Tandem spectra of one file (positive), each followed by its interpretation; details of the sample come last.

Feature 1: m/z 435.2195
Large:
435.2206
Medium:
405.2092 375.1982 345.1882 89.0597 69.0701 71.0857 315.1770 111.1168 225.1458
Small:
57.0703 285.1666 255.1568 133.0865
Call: Ion C18H36NaO10+, likely [M+Na]+ of C18H36O10; structure open. Observed at 2.9 min.
Fragment ions: 57.0703: C4H9+ | 69.0701: C5H9+ | 71.0857: C5H11+ | 89.0597: C4H9O2+ | 111.1168: C8H15+ | 133.0865: C6H13O3+ | 225.1458: C11H22NaO3+ | 255.1568: C12H24NaO4+ | 285.1666: C13H26NaO5+ | 315.1770: C14H28NaO6+ | 345.1882: C15H30NaO7+ (C3H6O3 lost) | 375.1982: C16H32NaO8+ (C2H4O2 lost) | 405.2092: C17H34NaO9+ (CH2O lost) | 435.2206: C18H36NaO10+ (precursor)

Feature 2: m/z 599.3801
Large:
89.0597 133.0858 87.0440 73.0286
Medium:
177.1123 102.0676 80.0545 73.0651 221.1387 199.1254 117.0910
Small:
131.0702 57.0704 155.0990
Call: Formula candidates: C32H55O10+ 0.14. Fragments with one fitting formula: 133.0858 C6H13O3+, 117.0910 C6H13O2+, 89.0597 C4H9O2+, 87.0440 C4H7O2+, 73.0651 C4H9O+, 73.0286 C3H5O2+. Commonly read as 133.0858 (polyethylene glycol unit), 89.0597 (polyethylene glycol unit), though other structures fit. Observed at 2.9 min.

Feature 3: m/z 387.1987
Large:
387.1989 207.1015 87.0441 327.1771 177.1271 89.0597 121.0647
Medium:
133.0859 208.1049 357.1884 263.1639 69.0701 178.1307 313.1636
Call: Formula candidates: C17H32NaO8+ 0.22. Precursor loses CH2O to 357.1884, C2H4O2 to 327.1771. Fragments with one fitting formula: 133.0859 C6H13O3+, 121.0647 C8H9O+, 89.0597 C4H9O2+, 87.0441 C4H7O2+, 69.0701 C5H9+. Commonly read as 133.0859 (polyethylene glycol unit), 89.0597 (polyethylene glycol unit), though other structures fit. Observed at 2.9 min.

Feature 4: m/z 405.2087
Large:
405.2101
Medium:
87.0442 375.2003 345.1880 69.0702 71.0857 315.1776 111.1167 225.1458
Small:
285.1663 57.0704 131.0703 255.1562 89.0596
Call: Tentative composition C17H34NaO9+. Observed at 2.9 min.
Fragment ions: 57.0704: C4H9+ | 69.0702: C5H9+ | 71.0857: C5H11+ | 87.0442: C4H7O2+ | 89.0596: C4H9O2+ | 111.1167: C8H15+ | 131.0703: C6H11O3+ | 225.1458: C11H22NaO3+ | 255.1562: C12H24NaO4+ | 285.1663: C13H26NaO5+ | 315.1776: C14H28NaO6+ (C3H6O3 lost) | 345.1880: C15H30NaO7+ (C2H4O2 lost) | 375.2003: C16H32NaO8+ (CH2O lost) | 405.2101: C17H34NaO9+ (precursor)

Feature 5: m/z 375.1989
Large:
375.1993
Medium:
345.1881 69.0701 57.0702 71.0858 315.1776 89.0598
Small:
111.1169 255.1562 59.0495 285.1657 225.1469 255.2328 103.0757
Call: Formula candidates: C16H32NaO8+ 0.57. If right, neutral C16H32O8, [M+Na]+. Under C16H32NaO8+: main product ions: 345.1881 C15H30NaO7+, 315.1776 C14H28NaO6+, 255.1562 C12H24NaO4+, 225.1469 C11H22NaO3+, 111.1169 C8H15+, 103.0757 C5H11O2+, 89.0598 C4H9O2+, 71.0858 C5H11+, 69.0701 C5H9+, 59.0495 C3H7O+, 57.0702 C4H9+. Precursor loses CH2O to 345.1881, C2H4O2 to 315.1776. Observed at 2.9 min.

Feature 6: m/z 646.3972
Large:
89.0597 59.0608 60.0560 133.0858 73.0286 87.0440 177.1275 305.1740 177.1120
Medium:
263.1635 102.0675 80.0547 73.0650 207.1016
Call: Fragments with one fitting formula: 133.0858 C6H13O3+, 89.0597 C4H9O2+, 87.0440 C4H7O2+, 73.0650 C4H9O+, 73.0286 C3H5O2+, 59.0608 C2H7N2+. Commonly read as 133.0858 (polyethylene glycol unit), 89.0597 (polyethylene glycol unit), though other structures fit. Observed at 2.9 min.

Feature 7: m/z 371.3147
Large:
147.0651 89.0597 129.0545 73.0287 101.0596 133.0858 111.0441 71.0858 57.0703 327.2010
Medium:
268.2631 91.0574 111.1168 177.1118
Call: Likely Di(2-ethylhexyl) adipate, CCCCC(CC)COC(=O)CCCCC(=O)OCC(CC)CCCC (C22H42O4, [M+H]+). Likely class: Fatty Acyls. Observed at 2.9 min.
Structure candidates for C22H42O4 [M+H]+, most likely first: Di(2-ethylhexyl) adipate, CCCCC(CC)COC(=O)CCCCC(=O)OCC(CC)CCCC (0.83) | something else (0.17)
Fragment ions: 57.0703: C4H9+ (piece *CCCC) | 71.0858: C5H11+ | 73.0287: C3H5O2+ | 101.0596: C5H9O2+ | 111.0441: C6H7O2+ | 111.1168: C8H15+ | 129.0545: C6H9O3+ | 147.0651: C6H11O4+

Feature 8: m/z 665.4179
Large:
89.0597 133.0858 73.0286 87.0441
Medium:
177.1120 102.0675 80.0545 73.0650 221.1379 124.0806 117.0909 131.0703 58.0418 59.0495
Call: Formula candidates: C37H62O8P+ 0.19. Fragments with one fitting formula: 133.0858 C6H13O3+, 131.0703 C6H11O3+, 117.0909 C6H13O2+, 89.0597 C4H9O2+, 87.0441 C4H7O2+, 73.0650 C4H9O+, 73.0286 C3H5O2+, 59.0495 C3H7O+. Commonly read as 133.0858 (polyethylene glycol unit), 89.0597 (polyethylene glycol unit), though other structures fit. Observed at 2.9 min.

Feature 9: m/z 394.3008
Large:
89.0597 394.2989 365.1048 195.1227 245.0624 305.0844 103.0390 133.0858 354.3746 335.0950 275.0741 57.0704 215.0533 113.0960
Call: Fragments with one fitting formula: 133.0858 C6H13O3+, 113.0960 C7H13O+, 103.0390 C4H7O3+, 89.0597 C4H9O2+, 57.0704 C4H9+. Commonly read as 133.0858 (polyethylene glycol unit), 89.0597 (polyethylene glycol unit), though other structures fit. Observed at 2.9 min.

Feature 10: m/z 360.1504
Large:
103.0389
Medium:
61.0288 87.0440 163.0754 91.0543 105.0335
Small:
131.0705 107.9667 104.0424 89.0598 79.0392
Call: [M+NH4]+ of C12H22O11; a weak lead is Melibiose, OCC1OC(OCC2OC(O)C(O)C(O)C2O)C(O)C(O)C1O or something close to it. This ion alone may not settle the call. Observed at 3.0 min.
Fragment ions: 61.0288: C2H5O2+ | 87.0440: C4H7O2+ | 91.0543: C7H7+ | 103.0389: C4H7O3+ | 105.0335: C7H5O+ | 163.0754: C10H11O2+

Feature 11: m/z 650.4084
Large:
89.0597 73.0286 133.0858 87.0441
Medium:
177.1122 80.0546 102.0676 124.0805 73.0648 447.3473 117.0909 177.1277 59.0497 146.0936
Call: Fragments with one fitting formula: 133.0858 C6H13O3+, 117.0909 C6H13O2+, 89.0597 C4H9O2+, 87.0441 C4H7O2+, 73.0648 C4H9O+, 73.0286 C3H5O2+, 59.0497 C3H7O+. Commonly read as 133.0858 (polyethylene glycol unit), 89.0597 (polyethylene glycol unit), though other structures fit. Observed at 3.0 min.

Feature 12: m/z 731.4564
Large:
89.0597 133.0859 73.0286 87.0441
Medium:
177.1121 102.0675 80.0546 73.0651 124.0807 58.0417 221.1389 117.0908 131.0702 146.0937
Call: Fragments with one fitting formula: 133.0859 C6H13O3+, 131.0702 C6H11O3+, 117.0908 C6H13O2+, 89.0597 C4H9O2+, 87.0441 C4H7O2+, 73.0651 C4H9O+, 73.0286 C3H5O2+. Commonly read as 133.0859 (polyethylene glycol unit), 89.0597 (polyethylene glycol unit), though other structures fit. Observed at 3.0 min.

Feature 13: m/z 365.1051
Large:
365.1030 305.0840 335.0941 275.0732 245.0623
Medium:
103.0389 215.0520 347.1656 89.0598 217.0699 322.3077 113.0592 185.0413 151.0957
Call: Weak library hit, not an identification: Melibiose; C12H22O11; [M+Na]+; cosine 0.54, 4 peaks. Formula candidates: C12H22NaO11+ 0.50; C18H21O6S+ 0.38. If right, neutral C12H22O11, [M+Na]+. Under C12H22NaO11+: assigned ions: 335.0941 C11H20NaO10+, 305.0840 C10H18NaO9+, 275.0732 C9H16NaO8+, 245.0623 C8H14NaO7+, 217.0699 C9H13O6+, 215.0520 C7H12NaO6+, 185.0413 C6H10NaO5+, 151.0957 C6H15O4+, 113.0592 C6H9O2+, 103.0389 C4H7O3+, 89.0598 C4H9O2+. Precursor loses CH2O to 335.0941, C2H4O2 to 305.0840, C6H12O6 to 185.0413. Observed at 3.0 min.

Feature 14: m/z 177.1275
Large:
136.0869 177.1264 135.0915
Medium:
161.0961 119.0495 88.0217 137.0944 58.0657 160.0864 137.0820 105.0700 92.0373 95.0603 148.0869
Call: Fragments with one fitting formula: 148.0869 C8H10N3+, 136.0869 C7H10N3+, 135.0915 C8H11N2+, 105.0700 C8H9+. Observed at 3.0 min.

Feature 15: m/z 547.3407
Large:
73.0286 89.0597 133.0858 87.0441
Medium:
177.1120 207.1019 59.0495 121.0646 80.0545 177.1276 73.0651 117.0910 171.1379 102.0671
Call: Fragments with one fitting formula: 171.1379 C10H19O2+, 133.0858 C6H13O3+, 121.0646 C8H9O+, 117.0910 C6H13O2+, 89.0597 C4H9O2+, 87.0441 C4H7O2+, 73.0651 C4H9O+, 73.0286 C3H5O2+, 59.0495 C3H7O+. Commonly read as 133.0858 (polyethylene glycol unit), 89.0597 (polyethylene glycol unit), though other structures fit. Observed at 3.0 min.

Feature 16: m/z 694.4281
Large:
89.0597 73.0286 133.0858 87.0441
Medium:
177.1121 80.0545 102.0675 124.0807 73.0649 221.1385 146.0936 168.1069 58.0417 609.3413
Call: Formula candidates: C34H65NO11P+ 0.54. If right, neutral C34H64NO11P, [M+H]+. Under C34H65NO11P+: fragments: 609.3413 C29H54O11P+, 221.1385 C10H21O5+, 177.1121 C8H17O4+, 133.0858 C6H13O3+, 89.0597 C4H9O2+, 87.0441 C4H7O2+, 73.0649 C4H9O+, 73.0286 C3H5O2+. Observed at 3.0 min.

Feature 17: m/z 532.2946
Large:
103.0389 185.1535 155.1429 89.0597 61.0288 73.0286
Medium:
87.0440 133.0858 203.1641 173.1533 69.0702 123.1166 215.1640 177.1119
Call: Formula candidates: C22H46NO13+ 0.14; C26H46NO8S+ 0.09. Fragments with one fitting formula: 173.1533 C10H21O2+, 155.1429 C10H19O+, 133.0858 C6H13O3+, 123.1166 C9H15+, 103.0389 C4H7O3+, 89.0597 C4H9O2+, 87.0440 C4H7O2+, 73.0286 C3H5O2+, 69.0702 C5H9+, 61.0288 C2H5O2+. Commonly read as 133.0858 (polyethylene glycol unit), 89.0597 (polyethylene glycol unit), though other structures fit. Observed at 3.0 min.

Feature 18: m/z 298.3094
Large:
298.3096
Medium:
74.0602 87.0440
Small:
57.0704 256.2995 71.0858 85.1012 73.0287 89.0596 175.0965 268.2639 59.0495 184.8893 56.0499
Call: Composition C19H40NO+; not identified further. A better scan would help confirm this. Observed at 3.0 min.
Fragment ions: 56.0499: C3H6N+ | 57.0704: C4H9+ | 59.0495: C3H7O+ | 71.0858: C5H11+ | 74.0602: C3H8NO+ | 85.1012: C6H13+ | 256.2995: C17H38N+ (C2H2O lost) | 268.2639: C17H34NO+ (C2H6 lost) | 298.3096: C19H40NO+ (precursor)

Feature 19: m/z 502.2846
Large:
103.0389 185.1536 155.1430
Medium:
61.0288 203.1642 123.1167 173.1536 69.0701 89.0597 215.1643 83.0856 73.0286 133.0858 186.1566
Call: Ion C21H44NO12+, likely [M+NH4]+ of C21H40O12; structure open. Observed at 3.1 min.
Fragment ions: 61.0288: C2H5O2+ | 69.0701: C5H9+ | 73.0286: C3H5O2+ | 83.0856: C6H11+ | 89.0597: C4H9O2+ | 103.0389: C4H7O3+ | 123.1167: C9H15+ | 133.0858: C6H13O3+ | 155.1430: C10H19O+ | 173.1536: C10H21O2+ | 185.1536: C11H21O2+ | 203.1642: C11H23O3+ | 215.1643: C12H23O3+

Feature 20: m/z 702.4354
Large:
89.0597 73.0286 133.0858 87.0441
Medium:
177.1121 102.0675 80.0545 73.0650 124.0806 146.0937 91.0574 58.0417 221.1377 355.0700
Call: Formula candidates: C36H65NO10P+ 0.10. Fragments with one fitting formula: 133.0858 C6H13O3+, 89.0597 C4H9O2+, 87.0441 C4H7O2+, 73.0650 C4H9O+, 73.0286 C3H5O2+. Commonly read as 133.0858 (polyethylene glycol unit), 89.0597 (polyethylene glycol unit), though other structures fit. Observed at 3.1 min.

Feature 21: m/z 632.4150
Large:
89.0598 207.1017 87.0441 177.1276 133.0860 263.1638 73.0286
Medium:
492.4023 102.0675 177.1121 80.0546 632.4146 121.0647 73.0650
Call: Formula candidates: C36H58NO8+ 0.70. Under C36H58NO8+: assigned ions: 263.1638 C16H23O3+, 207.1017 C12H15O3+, 177.1276 C12H17O+, 121.0647 C8H9O+, 87.0441 C4H7O2+, 73.0650 C4H9O+, 73.0286 C3H5O2+. Observed at 3.1 min.

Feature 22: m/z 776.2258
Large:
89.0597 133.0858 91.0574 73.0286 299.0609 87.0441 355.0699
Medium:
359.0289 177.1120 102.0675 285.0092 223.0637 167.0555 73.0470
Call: Fragments with one fitting formula: 133.0858 C6H13O3+, 89.0597 C4H9O2+, 87.0441 C4H7O2+, 73.0286 C3H5O2+. Commonly read as 133.0858 (polyethylene glycol unit), 89.0597 (polyethylene glycol unit), though other structures fit. Observed at 3.1 min.

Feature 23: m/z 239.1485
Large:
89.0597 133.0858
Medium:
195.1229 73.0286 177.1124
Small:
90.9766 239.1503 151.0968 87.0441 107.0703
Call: Likely pentaethylene glycol, OCCOCCOCCOCCOCCO or a close isomer (C10H22O6, [M+H]+). Likely class: Organooxygen compounds. Observed at 3.1 min.
Structure candidates for C10H22O6 [M+H]+, most likely first: pentaethylene glycol, OCCOCCOCCOCCOCCO (0.44) | something else (0.56)
Fragment ions: 73.0286: C3H5O2+ | 89.0597: C4H9O2+ | 133.0858: C6H13O3+ | 177.1124: C8H17O4+ (C2H6O2 lost) | 195.1229: C8H19O5+ (C2H4O lost) | 239.1503: C10H23O6+ (precursor)

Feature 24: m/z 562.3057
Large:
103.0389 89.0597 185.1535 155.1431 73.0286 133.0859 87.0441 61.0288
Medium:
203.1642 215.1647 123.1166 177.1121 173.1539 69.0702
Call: Formula candidates: C23H48NO14+ 0.35; C27H50NO7P2+ 0.26. Fragments with one fitting formula: 173.1539 C10H21O2+, 155.1431 C10H19O+, 133.0859 C6H13O3+, 123.1166 C9H15+, 103.0389 C4H7O3+, 89.0597 C4H9O2+, 87.0441 C4H7O2+, 73.0286 C3H5O2+, 69.0702 C5H9+, 61.0288 C2H5O2+. Commonly read as 133.0859 (polyethylene glycol unit), 89.0597 (polyethylene glycol unit), though other structures fit. Observed at 3.1 min.

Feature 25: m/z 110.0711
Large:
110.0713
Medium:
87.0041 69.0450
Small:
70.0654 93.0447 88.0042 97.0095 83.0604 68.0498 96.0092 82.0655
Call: Composition C5H8N3+; not identified further. Observed at 3.2 min.
Fragment ions: 68.0498: C4H6N+ (CH2N2 lost) | 69.0450: C3H5N2+ (C2H3N lost) | 70.0654: C4H8N+ (CN2 lost) | 83.0604: C4H7N2+ (HCN lost) | 93.0447: C5H5N2+ (NH3 lost) | 110.0713: C5H8N3+ (precursor)

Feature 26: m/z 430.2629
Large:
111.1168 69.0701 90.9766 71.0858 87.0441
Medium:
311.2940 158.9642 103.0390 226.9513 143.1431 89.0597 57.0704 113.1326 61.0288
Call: Ion C18H40NO10+, likely [M+NH4]+ of C18H36O10; structure open. This ion alone may not settle the call. Observed at 3.2 min.
Fragment ions: 57.0704: C4H9+ | 61.0288: C2H5O2+ | 69.0701: C5H9+ | 71.0858: C5H11+ | 87.0441: C4H7O2+ | 89.0597: C4H9O2+ | 103.0390: C4H7O3+ | 111.1168: C8H15+ | 113.1326: C8H17+ | 143.1431: C9H19O+

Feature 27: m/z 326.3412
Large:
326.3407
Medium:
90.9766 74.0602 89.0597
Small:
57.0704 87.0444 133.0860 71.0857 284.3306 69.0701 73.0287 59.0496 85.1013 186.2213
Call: Composition C21H44NO+; not identified further. A better scan would help confirm this. Observed at 3.2 min.

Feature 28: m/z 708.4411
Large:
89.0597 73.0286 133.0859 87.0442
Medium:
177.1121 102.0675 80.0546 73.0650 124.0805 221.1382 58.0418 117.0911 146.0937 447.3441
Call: Fragments with one fitting formula: 133.0859 C6H13O3+, 117.0911 C6H13O2+, 89.0597 C4H9O2+, 87.0442 C4H7O2+, 73.0650 C4H9O+, 73.0286 C3H5O2+. Commonly read as 133.0859 (polyethylene glycol unit), 89.0597 (polyethylene glycol unit), though other structures fit. Observed at 3.2 min.

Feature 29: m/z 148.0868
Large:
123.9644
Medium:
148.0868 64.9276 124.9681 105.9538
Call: Tentative composition C8H10N3+. The call may need more than this one scan. Some main peaks are unassigned, so the spectrum may be mixed. Observed at 3.2 min.

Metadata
Instrument: Q Exactive
Sample: run type: blank; method: Kinetex 1.3 um C18
Dataset: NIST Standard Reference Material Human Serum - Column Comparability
